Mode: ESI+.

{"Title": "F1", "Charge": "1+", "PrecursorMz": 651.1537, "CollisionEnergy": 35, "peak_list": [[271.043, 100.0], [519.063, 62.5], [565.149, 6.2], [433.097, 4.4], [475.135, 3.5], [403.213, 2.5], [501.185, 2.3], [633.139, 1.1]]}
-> Candidate ion formulas, none certain: C23H32N4O16P+ (96% of fragment height). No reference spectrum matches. tR 3619 s.

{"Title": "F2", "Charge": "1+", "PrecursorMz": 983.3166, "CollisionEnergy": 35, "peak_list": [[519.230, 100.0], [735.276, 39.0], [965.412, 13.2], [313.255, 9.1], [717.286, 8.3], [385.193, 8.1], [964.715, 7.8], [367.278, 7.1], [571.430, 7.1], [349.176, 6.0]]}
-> Tentative composition C46H56NaO22+. (p = 0.55). tR 3589 s.
Fragment ions: 349.176: C21H26NaO3+ | 717.286: C38H46NaO12+ | 735.276: C41H44NaO11+

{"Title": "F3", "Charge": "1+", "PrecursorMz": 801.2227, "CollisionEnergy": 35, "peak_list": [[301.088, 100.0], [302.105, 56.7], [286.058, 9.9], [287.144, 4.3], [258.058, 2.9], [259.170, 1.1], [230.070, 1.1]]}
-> Tentative composition C38H41O19+. A better scan would help confirm this. tR 3554 s.

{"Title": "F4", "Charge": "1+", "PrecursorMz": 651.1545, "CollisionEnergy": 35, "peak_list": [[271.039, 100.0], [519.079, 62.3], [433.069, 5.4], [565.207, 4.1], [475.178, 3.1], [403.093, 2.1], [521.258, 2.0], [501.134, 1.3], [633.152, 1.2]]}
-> Candidate ion formulas, none certain: C21H37N2O17P2+ (91% of fragment height). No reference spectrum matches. tR 3592 s.

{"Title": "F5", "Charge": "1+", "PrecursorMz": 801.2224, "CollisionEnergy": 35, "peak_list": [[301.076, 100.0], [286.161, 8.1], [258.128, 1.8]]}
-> Tentative composition C38H41O19+. (p = 0.52). tR 3547 s.
Fragment ions: 301.076: C9H17O11+

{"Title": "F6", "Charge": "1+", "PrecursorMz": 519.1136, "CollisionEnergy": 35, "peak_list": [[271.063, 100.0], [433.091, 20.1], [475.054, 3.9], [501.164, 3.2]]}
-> Tentative composition C24H23O13+. A better scan would help confirm this. Some main peaks are unassigned, so the spectrum may be mixed. tR 3626 s.

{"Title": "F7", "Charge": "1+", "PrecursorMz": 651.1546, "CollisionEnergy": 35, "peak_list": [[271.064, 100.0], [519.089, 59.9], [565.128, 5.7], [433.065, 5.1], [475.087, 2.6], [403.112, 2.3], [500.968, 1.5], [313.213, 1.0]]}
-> Candidate ion formulas, none certain: C23H32N4O16P+ (96% of fragment height). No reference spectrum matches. tR 3652 s.

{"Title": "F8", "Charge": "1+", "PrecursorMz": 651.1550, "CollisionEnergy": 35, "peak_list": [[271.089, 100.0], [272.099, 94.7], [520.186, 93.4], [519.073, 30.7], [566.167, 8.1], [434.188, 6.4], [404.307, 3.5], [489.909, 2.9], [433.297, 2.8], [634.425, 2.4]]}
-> Candidate ion formulas, none certain: C37H26F3N2O4S+ (81% of fragment height). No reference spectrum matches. tR 3643 s.

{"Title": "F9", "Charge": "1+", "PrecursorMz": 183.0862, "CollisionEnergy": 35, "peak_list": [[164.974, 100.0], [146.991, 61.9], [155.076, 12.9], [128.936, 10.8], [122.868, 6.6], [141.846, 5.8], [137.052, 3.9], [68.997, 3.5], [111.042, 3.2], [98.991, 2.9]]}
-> Tentative composition C6H15O6+. Some main peaks are unassigned, so the spectrum may be mixed. tR 3553 s.

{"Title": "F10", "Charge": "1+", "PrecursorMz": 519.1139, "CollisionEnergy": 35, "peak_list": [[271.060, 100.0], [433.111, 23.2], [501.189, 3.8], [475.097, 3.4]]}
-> Likely O=C(O)CC(=O)OCC1OC(Oc2cc(O)c3c(=O)cc(-c4ccc(O)cc4)oc3c2)C(O)C(O)C1O or a close isomer (C24H22O13, [M+H]+). (p = 0.71). tR 3629 s.
Fragment ions: 271.060: C15H11O5+ | 433.111: C21H21O10+ loss of C3H2O3
Chance of each structure: O=C(O)CC(=O)OCC1OC(Oc2cc(O)c3c(=O)cc(-c4ccc(O)cc4)oc3c2)C(O)C(O)C1O as [M+H]+: 0.28 | Malonylgenistin, O=C(O)CC(=O)OCC1OC(Oc2cc(O)c3c(=O)c(-c4ccc(O)cc4)coc3c2)C(O)C(O)C1O as [M+H]+: 0.18 | Pelargonidin 3-O-(6-O-malonyl-glucoside), O=C(O)CC(=O)OCC1OC(Oc2cc3c(O)cc(O)cc3[o+]c2-c2ccc(O)cc2)C(O)C(O)C1O as [M]+: 0.07 | none of these: 0.47

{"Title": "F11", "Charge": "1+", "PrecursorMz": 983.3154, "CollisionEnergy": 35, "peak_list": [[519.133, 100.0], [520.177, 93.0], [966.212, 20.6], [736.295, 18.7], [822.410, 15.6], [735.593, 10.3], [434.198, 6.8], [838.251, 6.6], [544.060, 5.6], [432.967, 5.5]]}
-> Tentative composition C46H56NaO22+. Some main peaks are unassigned, so the spectrum may be mixed. tR 3607 s.

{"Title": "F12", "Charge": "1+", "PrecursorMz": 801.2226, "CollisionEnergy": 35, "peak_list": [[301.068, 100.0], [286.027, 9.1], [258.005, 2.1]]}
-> Tentative composition C38H41O19+. A better scan would help confirm this. tR 3550 s.

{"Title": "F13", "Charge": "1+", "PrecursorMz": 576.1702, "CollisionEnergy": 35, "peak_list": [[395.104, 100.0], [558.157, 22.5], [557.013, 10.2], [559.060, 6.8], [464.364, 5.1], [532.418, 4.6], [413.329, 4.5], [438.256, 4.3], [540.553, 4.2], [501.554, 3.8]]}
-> Candidate ion formulas, none certain: C20H35NO16P+ (39% of fragment height); C31H32NO6P2+ (39% of fragment height). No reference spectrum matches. tR 3567 s.

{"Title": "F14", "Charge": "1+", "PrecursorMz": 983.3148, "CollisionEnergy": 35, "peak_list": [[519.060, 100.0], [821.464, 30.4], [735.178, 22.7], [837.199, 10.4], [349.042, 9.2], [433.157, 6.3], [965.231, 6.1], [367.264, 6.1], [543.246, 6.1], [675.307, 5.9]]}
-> Tentative composition C46H56NaO22+. (p = 0.54). tR 3619 s.
Fragment ions: 349.042: C12H13O12+ | 367.264: C25H35O2+ | 543.246: C26H39O12+

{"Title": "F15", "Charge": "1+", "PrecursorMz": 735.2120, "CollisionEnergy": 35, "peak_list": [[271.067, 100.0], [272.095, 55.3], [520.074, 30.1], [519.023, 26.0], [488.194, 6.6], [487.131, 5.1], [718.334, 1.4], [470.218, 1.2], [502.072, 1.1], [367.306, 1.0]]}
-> Candidate ion formulas, none certain: C28H40N4O17P+ (97% of fragment height). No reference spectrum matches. tR 3566 s.

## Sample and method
Listed for the study as a whole: Petroselinum crispum, blank sample
Instrument: LTQ-FT (Thermo Fisher Scientific)
This injection: treatment: greenhouse grown; organism: Petroselinum crispum; cultivar: Paramount; tissue: shoot
Dataset: LC-MS analysis of parsley
Accession: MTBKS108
